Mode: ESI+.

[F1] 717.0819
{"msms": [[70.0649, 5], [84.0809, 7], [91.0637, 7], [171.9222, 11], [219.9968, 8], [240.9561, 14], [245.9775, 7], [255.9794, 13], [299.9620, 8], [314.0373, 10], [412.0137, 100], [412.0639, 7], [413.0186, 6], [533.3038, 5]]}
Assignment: Fragments with one fitting formula: 84.0809 C5H10N+, 70.0649 C4H8N+. No confident formula. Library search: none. Observed at 183 s.

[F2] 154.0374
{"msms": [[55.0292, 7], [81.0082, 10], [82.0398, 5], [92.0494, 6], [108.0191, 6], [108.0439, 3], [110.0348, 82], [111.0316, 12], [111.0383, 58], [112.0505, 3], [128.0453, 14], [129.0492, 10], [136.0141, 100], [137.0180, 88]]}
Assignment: Precursor loses HNCO to 111.0316. Fragments with one fitting formula: 110.0348 C4H4N3O+, 108.0191 C4H2N3O+, 55.0292 C2H3N2+. No confident formula. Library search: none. Observed at 67 s.

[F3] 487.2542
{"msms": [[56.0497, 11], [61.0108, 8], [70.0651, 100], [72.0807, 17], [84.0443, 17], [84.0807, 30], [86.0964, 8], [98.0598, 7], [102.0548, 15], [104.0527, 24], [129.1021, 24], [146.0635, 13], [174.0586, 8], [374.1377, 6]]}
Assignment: Fragments with one fitting formula: 102.0548 C4H8NO2+, 98.0598 C5H8NO+, 86.0964 C5H12N+, 84.0807 C5H10N+, 84.0443 C4H6NO+, 72.0807 C4H10N+, 70.0651 C4H8N+, 56.0497 C3H6N+. Commonly read as 84.0807 (lysine or pipecolate immonium), 84.0443 (glutamate or glutamine fragment), 70.0651 (proline immonium), though other structures fit. No confident formula. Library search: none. Observed at 211 s.

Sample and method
Organism or sample type: Mus musculus
Mass spectrometer: Q Exactive
Preparation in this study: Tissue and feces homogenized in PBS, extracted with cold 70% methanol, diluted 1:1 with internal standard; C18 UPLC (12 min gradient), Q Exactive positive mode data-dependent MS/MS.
This injection: material: liver; extract: 70% methanol
Dataset: BAAT knockout mouse metabolome
